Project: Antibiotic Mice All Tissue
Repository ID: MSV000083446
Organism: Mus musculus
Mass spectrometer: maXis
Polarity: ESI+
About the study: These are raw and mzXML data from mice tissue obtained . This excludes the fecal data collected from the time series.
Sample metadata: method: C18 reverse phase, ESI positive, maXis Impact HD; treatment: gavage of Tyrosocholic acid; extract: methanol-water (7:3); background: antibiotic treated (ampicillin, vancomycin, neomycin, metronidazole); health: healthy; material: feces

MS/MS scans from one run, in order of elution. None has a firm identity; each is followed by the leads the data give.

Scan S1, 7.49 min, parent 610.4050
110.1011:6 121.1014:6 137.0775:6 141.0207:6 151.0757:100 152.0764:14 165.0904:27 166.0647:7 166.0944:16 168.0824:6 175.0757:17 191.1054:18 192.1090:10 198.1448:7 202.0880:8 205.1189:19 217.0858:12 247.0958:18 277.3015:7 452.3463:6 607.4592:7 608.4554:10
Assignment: Tentative composition C34H57O9+. What was isolated is the M+1 isotope of that ion.

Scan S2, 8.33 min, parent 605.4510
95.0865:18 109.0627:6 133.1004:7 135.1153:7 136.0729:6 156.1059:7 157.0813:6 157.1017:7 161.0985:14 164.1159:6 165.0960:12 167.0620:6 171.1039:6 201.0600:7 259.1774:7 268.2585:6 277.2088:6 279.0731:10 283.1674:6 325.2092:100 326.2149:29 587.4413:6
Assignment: Small ions: 157.1017 C12H13+, 133.1004 C10H13+.

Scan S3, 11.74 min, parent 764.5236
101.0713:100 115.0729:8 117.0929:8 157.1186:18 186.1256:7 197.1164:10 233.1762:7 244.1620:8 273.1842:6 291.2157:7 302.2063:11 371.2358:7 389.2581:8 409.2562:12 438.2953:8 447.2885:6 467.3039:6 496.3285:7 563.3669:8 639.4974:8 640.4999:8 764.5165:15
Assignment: Small ions: 101.0713 C4H9N2O+.
